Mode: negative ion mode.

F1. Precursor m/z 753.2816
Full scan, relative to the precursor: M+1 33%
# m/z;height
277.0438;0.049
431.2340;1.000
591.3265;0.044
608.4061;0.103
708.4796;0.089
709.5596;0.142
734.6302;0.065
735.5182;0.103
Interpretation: Tentative formulas, best first: C45H41N2O9- (40% of fragment height). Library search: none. tR 40.3 min. CE 35.

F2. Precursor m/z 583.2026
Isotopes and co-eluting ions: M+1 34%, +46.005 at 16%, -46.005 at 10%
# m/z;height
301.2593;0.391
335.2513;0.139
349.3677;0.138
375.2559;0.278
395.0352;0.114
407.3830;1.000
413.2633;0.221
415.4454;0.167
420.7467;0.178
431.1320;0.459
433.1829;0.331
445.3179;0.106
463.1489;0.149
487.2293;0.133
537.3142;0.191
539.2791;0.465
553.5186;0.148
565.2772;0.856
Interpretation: Ion formula probably C27H35O14-. A better scan would help confirm this. Some main peaks are unassigned, so the spectrum may be mixed. tR 40.2 min. CE 35.

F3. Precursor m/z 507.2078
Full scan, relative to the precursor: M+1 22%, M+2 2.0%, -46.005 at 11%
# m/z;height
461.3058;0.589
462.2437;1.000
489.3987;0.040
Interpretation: Ion formula probably C22H35O13-. A better scan would help confirm this. Some main peaks are unassigned, so the spectrum may be mixed. tR 41.0 min. CE 35.

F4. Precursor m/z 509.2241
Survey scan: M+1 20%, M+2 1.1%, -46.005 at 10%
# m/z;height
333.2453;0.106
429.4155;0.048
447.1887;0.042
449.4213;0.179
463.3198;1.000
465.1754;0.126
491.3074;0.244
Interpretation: Ion formula probably C22H37O13-. A better scan would help confirm this. Some main peaks are unassigned, so the spectrum may be mixed. tR 40.5 min. CE 35.

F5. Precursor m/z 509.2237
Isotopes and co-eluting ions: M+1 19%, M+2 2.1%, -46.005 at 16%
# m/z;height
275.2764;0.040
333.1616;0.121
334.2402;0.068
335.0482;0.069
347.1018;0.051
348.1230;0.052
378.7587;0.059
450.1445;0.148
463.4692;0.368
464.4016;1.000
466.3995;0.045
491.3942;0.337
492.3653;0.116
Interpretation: The ion is C22H37O13-. A better scan would help confirm this. Some main peaks are unassigned, so the spectrum may be mixed. tR 40.1 min. CE 35.

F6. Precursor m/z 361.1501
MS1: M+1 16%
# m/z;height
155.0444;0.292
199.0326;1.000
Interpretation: The ion is C16H25O9-. A better scan would help confirm this. Some main peaks are unassigned, so the spectrum may be mixed. tR 40.0 min. CE 35.

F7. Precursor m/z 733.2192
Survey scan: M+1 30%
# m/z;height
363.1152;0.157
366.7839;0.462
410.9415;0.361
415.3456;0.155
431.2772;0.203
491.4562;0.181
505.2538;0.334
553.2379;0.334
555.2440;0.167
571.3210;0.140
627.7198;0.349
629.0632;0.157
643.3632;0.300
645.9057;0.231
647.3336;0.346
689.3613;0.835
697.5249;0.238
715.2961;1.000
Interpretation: Ion formula probably C31H41O20-. Some main peaks are unassigned, so the spectrum may be mixed. tR 40.4 min. CE 35.

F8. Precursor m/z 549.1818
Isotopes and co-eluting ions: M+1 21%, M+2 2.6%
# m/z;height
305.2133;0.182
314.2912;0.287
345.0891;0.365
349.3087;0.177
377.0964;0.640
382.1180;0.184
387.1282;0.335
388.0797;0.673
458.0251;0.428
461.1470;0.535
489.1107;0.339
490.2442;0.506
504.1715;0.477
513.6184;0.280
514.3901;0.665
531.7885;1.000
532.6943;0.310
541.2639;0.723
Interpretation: Neutral losses: C6H10O5 to 387.1282. Ion formula probably C23H33O15-. A better scan would help confirm this. Some main peaks are unassigned, so the spectrum may be mixed. tR 40.0 min. CE 35.

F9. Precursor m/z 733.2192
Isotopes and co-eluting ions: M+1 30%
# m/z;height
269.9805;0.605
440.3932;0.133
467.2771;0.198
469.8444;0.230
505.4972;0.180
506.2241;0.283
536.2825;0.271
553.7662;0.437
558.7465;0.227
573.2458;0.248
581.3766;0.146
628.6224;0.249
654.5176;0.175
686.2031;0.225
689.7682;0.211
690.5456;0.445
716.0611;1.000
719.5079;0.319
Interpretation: Ion formula probably C31H41O20-. A better scan would help confirm this. Some main peaks are unassigned, so the spectrum may be mixed. tR 40.5 min. CE 35.

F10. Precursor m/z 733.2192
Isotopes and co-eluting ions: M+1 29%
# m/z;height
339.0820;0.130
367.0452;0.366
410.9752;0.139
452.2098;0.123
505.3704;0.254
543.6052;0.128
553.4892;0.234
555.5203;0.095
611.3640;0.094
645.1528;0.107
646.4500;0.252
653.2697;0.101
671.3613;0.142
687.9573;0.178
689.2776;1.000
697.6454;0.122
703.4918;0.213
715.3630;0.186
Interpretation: Ion formula probably C31H41O20-. Some main peaks are unassigned, so the spectrum may be mixed. tR 40.5 min. CE 35.

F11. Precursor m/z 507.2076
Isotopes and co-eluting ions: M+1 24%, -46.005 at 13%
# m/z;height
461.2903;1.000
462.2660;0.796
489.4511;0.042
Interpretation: Ion formula probably C22H35O13-. A better scan would help confirm this. Some main peaks are unassigned, so the spectrum may be mixed. tR 40.9 min. CE 35.

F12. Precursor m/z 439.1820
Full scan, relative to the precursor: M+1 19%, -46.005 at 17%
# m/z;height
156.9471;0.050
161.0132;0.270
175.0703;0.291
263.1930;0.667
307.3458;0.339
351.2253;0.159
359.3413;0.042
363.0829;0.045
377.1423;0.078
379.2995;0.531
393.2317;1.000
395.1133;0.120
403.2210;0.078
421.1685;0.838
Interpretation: Ion formula probably C18H31O12-. A better scan would help confirm this. Some main peaks are unassigned, so the spectrum may be mixed. tR 40.9 min. CE 35.

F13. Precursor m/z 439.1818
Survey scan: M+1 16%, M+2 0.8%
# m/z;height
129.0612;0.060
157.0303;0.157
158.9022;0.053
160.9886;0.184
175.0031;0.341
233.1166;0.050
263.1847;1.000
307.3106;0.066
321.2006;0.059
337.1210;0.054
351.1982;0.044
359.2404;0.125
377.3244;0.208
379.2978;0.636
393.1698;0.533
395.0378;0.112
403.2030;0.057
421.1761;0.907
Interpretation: Ion formula probably C18H31O12-. tR 40.9 min. CE 35.

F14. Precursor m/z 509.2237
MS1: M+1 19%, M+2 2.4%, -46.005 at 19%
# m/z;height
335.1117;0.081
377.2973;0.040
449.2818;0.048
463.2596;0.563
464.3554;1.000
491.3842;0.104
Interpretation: The ion is C22H37O13-. A better scan would help confirm this. Some main peaks are unassigned, so the spectrum may be mixed. tR 40.1 min. CE 35.

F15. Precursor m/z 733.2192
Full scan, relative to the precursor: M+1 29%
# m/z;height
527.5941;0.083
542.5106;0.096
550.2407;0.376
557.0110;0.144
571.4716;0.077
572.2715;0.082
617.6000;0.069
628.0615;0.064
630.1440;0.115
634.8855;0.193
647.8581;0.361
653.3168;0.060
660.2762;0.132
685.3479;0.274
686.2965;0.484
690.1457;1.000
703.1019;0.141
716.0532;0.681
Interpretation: Ion formula probably C31H41O20-. A better scan would help confirm this. Some main peaks are unassigned, so the spectrum may be mixed. tR 40.5 min. CE 35.

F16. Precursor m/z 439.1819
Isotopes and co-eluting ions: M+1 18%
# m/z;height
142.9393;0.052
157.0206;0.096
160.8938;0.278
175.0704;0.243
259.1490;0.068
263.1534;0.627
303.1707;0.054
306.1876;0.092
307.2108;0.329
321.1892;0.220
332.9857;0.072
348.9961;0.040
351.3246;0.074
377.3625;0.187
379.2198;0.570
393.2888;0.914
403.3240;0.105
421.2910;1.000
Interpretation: Ion formula probably C18H31O12-. A better scan would help confirm this. Some main peaks are unassigned, so the spectrum may be mixed. tR 40.9 min. CE 35.

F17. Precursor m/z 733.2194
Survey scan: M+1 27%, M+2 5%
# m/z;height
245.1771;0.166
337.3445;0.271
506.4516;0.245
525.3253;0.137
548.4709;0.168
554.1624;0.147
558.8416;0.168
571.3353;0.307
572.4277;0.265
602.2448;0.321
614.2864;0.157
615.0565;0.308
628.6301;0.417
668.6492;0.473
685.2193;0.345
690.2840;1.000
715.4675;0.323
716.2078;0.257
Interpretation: Ion formula probably C31H41O20-. Some main peaks are unassigned, so the spectrum may be mixed. tR 40.5 min. CE 35.

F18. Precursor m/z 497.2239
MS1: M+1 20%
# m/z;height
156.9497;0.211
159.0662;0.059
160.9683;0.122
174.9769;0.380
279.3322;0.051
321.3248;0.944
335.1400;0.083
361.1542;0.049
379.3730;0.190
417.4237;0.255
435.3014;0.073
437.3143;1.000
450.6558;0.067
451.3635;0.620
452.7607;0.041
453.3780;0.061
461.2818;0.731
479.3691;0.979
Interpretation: Ion formula probably C21H37O13-. Some main peaks are unassigned, so the spectrum may be mixed. tR 40.6 min. CE 35.

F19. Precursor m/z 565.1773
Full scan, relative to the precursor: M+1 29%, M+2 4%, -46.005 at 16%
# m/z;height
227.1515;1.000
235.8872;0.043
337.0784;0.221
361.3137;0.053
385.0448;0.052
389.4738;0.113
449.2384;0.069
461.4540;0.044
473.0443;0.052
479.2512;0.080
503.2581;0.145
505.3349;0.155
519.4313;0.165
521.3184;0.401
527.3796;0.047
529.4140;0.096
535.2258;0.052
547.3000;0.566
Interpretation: Ion formula probably C23H33O16-. Some main peaks are unassigned, so the spectrum may be mixed. tR 40.0 min. CE 35.

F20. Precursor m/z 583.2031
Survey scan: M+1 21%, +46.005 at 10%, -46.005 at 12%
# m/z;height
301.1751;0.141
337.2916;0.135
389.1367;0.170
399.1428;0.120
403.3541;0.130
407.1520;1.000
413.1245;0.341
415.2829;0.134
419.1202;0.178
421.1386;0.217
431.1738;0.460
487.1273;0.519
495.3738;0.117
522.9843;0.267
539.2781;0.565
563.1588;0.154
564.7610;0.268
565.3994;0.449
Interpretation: Ion formula probably C27H35O14-. A better scan would help confirm this. Some main peaks are unassigned, so the spectrum may be mixed. tR 40.1 min. CE 35.

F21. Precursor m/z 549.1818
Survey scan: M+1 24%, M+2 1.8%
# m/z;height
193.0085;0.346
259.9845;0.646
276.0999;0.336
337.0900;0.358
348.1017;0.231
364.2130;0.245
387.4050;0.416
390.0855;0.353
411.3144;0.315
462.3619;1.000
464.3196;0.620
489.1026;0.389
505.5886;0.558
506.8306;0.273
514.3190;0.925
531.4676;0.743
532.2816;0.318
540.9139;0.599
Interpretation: Ion formula probably C23H33O15-. A better scan would help confirm this. Some main peaks are unassigned, so the spectrum may be mixed. tR 40.0 min. CE 35.

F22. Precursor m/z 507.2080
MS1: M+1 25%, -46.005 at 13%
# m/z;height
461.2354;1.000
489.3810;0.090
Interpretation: Tentative formulas, best first: C30H30F3N2S- (74% of fragment height). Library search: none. tR 40.2 min. CE 35.

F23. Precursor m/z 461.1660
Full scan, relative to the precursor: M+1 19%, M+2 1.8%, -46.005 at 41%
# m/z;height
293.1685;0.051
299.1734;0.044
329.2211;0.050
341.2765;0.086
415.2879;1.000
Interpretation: The ion is C20H29O12-. A better scan would help confirm this. Some main peaks are unassigned, so the spectrum may be mixed. tR 40.1 min. CE 35.

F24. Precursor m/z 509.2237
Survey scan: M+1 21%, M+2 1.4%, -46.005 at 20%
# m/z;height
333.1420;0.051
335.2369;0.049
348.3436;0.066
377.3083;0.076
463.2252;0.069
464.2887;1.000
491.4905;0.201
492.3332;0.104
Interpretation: Ion formula probably C22H37O13-. Some main peaks are unassigned, so the spectrum may be mixed. tR 40.1 min. CE 35.

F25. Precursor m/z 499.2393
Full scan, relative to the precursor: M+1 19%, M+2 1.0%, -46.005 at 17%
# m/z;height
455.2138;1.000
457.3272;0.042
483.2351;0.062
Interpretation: Tentative formulas, best first: C21H39O13- (35% of fragment height); C34H31N2O2- (35% of fragment height). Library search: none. tR 40.8 min. CE 35.

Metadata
Listed for the study as a whole: Petroselinum crispum, blank sample
Instrument: LTQ-FT (Thermo Fisher Scientific)
Sample: treatment: cultivation shelf grown, 15N labeled; tissue: shoot; cultivar: Paramount; organism: Petroselinum crispum
Dataset: LC-MS analysis of parsley
